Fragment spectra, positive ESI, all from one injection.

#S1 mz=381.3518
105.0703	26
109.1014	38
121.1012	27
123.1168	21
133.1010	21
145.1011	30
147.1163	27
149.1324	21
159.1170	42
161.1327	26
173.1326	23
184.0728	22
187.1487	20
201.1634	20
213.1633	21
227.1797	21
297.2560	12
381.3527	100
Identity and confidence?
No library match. No confident formula. Low-mass fragments fit 173.1326 C13H17+, 161.1327 C12H17+, 159.1170 C12H15+, 149.1324 C11H17+, 147.1163 C11H15+, 145.1011 C11H13+, 133.1010 C10H13+, 123.1168 C9H15+, 121.1012 C9H13+, 109.1014 C8H13+, 105.0703 C8H9+. Retention 414 s.

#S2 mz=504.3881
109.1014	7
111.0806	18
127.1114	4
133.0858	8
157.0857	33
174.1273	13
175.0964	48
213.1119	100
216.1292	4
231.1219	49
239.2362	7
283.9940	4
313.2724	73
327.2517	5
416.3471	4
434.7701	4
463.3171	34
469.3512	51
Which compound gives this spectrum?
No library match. No confident formula. Low-mass fragments fit 174.1273 C12H16N+, 111.0806 C7H11O+, 109.1014 C8H13+. Retention 419 s.

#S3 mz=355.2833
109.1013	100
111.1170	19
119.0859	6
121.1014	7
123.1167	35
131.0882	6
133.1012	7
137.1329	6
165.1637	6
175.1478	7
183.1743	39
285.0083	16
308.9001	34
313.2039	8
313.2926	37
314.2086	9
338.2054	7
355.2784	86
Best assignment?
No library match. No confident formula. Low-mass fragments fit 165.1637 C12H21+, 137.1329 C10H17+, 133.1012 C10H13+, 123.1167 C9H15+, 121.1014 C9H13+, 119.0859 C9H11+, 111.1170 C8H15+, 109.1013 C8H13+. Retention 415 s.

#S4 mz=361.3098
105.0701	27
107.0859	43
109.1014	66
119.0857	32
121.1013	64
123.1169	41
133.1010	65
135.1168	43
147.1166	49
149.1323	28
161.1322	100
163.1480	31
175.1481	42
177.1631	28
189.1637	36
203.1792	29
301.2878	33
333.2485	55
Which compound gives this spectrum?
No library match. No confident formula. Low-mass fragments fit 163.1480 C12H19+, 161.1322 C12H17+, 149.1323 C11H17+, 147.1166 C11H15+, 135.1168 C10H15+, 133.1010 C10H13+, 123.1169 C9H15+, 121.1013 C9H13+, 119.0857 C9H11+, 109.1014 C8H13+, 107.0859 C8H11+, 105.0701 C8H9+. Retention 415 s.

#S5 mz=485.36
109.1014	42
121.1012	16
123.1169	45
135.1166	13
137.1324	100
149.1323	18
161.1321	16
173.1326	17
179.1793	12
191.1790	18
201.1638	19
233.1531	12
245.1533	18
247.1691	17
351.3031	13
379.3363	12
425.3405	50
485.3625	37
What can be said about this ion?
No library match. No confident formula. Low-mass fragments fit 173.1326 C13H17+, 161.1321 C12H17+, 149.1323 C11H17+, 137.1324 C10H17+, 135.1166 C10H15+, 123.1169 C9H15+, 121.1012 C9H13+, 109.1014 C8H13+. Retention 413 s.

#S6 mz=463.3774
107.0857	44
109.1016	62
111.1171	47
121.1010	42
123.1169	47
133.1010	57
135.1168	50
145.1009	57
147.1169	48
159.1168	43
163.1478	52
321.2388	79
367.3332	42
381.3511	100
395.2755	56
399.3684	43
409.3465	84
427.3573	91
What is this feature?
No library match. No confident formula. Low-mass fragments fit 163.1478 C12H19+, 159.1168 C12H15+, 147.1169 C11H15+, 145.1009 C11H13+, 135.1168 C10H15+, 133.1010 C10H13+, 123.1169 C9H15+, 121.1010 C9H13+, 111.1171 C8H15+, 109.1016 C8H13+, 107.0857 C8H11+. Retention 415 s.

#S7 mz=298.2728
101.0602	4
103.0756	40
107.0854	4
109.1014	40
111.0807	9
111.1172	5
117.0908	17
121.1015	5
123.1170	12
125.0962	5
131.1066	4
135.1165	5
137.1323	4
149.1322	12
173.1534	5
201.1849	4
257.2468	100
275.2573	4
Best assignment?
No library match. No confident formula. Low-mass fragments fit 123.1170 C9H15+, 111.0807 C7H11O+, 109.1014 C8H13+, 103.0756 C5H11O2+. Retention 416 s.

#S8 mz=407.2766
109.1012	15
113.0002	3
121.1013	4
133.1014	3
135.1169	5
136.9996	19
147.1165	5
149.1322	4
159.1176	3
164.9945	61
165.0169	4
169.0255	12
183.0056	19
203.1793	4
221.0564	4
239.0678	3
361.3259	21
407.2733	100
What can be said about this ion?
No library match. No confident formula. Low-mass fragments fit 159.1176 C12H15+, 149.1322 C11H17+, 147.1165 C11H15+, 135.1169 C10H15+, 133.1014 C10H13+, 121.1013 C9H13+, 109.1012 C8H13+. Retention 422 s.

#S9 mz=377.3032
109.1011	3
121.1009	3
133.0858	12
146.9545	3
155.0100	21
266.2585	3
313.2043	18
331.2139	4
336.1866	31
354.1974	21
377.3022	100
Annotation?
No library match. No confident formula. Low-mass fragments fit 121.1009 C9H13+, 109.1011 C8H13+. Retention 420 s.

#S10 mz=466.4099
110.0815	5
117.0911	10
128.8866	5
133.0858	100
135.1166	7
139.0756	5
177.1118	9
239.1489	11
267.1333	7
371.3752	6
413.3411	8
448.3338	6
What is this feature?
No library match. No confident formula. Low-mass fragments fit 135.1166 C10H15+, 117.0911 C6H13O2+. Retention 418 s.

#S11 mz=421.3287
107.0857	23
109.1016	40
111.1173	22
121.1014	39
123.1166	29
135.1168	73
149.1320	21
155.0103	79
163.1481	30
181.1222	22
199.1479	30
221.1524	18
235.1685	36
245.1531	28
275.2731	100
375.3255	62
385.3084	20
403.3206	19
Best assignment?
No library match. No confident formula. Low-mass fragments fit 163.1481 C12H19+, 149.1320 C11H17+, 135.1168 C10H15+, 123.1166 C9H15+, 121.1014 C9H13+, 111.1173 C8H15+, 109.1016 C8H13+, 107.0857 C8H11+. Retention 420 s.

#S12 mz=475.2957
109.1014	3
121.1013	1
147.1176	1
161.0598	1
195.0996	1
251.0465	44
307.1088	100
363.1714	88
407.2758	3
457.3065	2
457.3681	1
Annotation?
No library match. No confident formula. Retention 416 s.

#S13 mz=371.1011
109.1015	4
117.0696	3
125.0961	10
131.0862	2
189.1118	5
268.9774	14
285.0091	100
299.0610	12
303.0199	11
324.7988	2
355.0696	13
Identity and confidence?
Reads as siloxane background ion. Confidence 0.95. Retention 420 s.

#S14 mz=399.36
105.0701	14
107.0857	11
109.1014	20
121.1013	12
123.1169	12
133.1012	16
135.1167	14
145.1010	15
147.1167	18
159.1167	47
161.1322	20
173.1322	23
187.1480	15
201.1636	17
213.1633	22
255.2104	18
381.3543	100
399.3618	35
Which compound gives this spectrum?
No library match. No confident formula. Low-mass fragments fit 173.1322 C13H17+, 161.1322 C12H17+, 159.1167 C12H15+, 147.1167 C11H15+, 145.1010 C11H13+, 135.1167 C10H15+, 133.1012 C10H13+, 123.1169 C9H15+, 121.1013 C9H13+, 109.1014 C8H13+, 107.0857 C8H11+, 105.0701 C8H9+. Retention 412 s.

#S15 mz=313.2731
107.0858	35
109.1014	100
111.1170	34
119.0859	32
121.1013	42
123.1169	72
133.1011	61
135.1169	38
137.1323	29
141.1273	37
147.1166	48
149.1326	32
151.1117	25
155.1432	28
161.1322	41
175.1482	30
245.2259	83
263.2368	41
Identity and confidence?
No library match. No confident formula. Low-mass fragments fit 155.1432 C10H19O+, 137.1323 C10H17+, 123.1169 C9H15+, 111.1170 C8H15+, 109.1014 C8H13+, 107.0858 C8H11+. Retention 416 s.

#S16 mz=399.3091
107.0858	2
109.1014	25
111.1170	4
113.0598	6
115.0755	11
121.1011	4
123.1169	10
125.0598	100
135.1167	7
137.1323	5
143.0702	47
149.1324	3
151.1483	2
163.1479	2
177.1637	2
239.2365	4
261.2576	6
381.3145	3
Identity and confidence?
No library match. No confident formula. Low-mass fragments fit 137.1323 C10H17+, 135.1167 C10H15+, 125.0598 C7H9O2+, 123.1169 C9H15+, 115.0755 C6H11O2+, 113.0598 C6H9O2+, 109.1014 C8H13+. Retention 422 s.

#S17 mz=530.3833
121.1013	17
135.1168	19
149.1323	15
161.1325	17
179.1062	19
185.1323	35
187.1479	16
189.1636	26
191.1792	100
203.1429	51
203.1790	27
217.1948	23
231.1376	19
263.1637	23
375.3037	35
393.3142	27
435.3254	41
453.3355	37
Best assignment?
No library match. No confident formula. Low-mass fragments fit 161.1325 C12H17+, 149.1323 C11H17+, 135.1168 C10H15+, 121.1013 C9H13+. Retention 412 s.

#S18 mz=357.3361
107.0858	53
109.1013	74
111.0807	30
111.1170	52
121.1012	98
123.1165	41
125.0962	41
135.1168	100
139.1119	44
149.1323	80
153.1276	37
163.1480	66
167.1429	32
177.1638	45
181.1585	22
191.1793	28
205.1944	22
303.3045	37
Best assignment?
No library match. No confident formula. Low-mass fragments fit 153.1276 C10H17O+, 149.1323 C11H17+, 139.1119 C9H15O+, 135.1168 C10H15+, 125.0962 C8H13O+, 123.1165 C9H15+, 121.1012 C9H13+, 111.1170 C8H15+, 111.0807 C7H11O+, 109.1013 C8H13+, 107.0858 C8H11+. Retention 415 s.

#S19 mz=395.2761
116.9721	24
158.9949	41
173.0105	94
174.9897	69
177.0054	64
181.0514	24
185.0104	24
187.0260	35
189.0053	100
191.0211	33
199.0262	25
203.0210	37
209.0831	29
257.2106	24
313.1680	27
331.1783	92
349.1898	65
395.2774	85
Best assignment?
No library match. No confident formula. Retention 414 s.

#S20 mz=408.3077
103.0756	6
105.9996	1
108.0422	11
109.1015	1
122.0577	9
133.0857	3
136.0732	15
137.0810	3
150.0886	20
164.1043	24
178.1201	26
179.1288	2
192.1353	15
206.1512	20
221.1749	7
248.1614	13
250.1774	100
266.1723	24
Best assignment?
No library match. No confident formula. Low-mass fragments fit 103.0756 C5H11O2+. Retention 415 s.

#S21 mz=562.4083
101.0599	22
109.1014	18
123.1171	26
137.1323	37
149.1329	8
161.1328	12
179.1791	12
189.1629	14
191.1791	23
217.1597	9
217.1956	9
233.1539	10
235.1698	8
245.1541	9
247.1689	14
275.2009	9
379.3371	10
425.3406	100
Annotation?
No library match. No confident formula. Low-mass fragments fit 161.1328 C12H17+, 149.1329 C11H17+, 137.1323 C10H17+, 123.1171 C9H15+, 109.1014 C8H13+, 101.0599 C5H9O2+. Retention 413 s.

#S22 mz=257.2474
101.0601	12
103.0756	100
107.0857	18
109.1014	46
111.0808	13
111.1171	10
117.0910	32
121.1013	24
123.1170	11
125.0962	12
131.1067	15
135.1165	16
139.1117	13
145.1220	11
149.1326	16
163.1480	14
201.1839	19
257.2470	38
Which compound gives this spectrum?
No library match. No confident formula. Low-mass fragments fit 131.1067 C7H15O2+, 117.0910 C6H13O2+, 111.1171 C8H15+, 103.0756 C5H11O2+, 101.0601 C5H9O2+. Retention 415 s.

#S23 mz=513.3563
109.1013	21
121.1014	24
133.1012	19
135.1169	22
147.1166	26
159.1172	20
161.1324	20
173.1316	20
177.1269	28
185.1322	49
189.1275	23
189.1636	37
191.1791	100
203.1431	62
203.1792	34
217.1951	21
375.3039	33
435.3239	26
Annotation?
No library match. No confident formula. Low-mass fragments fit 173.1316 C13H17+, 161.1324 C12H17+, 159.1172 C12H15+, 147.1166 C11H15+, 135.1169 C10H15+, 133.1012 C10H13+, 121.1014 C9H13+, 109.1013 C8H13+. Retention 412 s.

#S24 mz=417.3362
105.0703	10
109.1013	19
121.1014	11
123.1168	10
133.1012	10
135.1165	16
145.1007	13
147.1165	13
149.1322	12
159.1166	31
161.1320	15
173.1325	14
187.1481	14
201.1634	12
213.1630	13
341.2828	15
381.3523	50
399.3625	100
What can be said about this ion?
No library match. No confident formula. Low-mass fragments fit 173.1325 C13H17+, 161.1320 C12H17+, 159.1166 C12H15+, 149.1322 C11H17+, 147.1165 C11H15+, 145.1007 C11H13+, 135.1165 C10H15+, 133.1012 C10H13+, 123.1168 C9H15+, 121.1014 C9H13+, 109.1013 C8H13+, 105.0703 C8H9+. Retention 411 s.

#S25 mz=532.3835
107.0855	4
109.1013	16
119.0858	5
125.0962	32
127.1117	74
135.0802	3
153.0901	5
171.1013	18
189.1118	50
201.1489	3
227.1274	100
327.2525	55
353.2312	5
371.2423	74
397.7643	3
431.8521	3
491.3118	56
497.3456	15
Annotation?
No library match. No confident formula. Low-mass fragments fit 127.1117 C8H15O+, 125.0962 C8H13O+, 109.1013 C8H13+. Retention 419 s.

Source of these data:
The study covers: Homo sapiens, Felis catus
Acquired on: qExactive
Preparation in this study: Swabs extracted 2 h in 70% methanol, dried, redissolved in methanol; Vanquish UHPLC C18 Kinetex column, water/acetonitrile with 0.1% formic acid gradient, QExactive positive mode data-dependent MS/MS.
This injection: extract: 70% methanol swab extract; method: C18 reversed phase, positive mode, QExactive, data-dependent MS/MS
Study: Fermentation Festival Samples GNPS
Tags: Fermentation
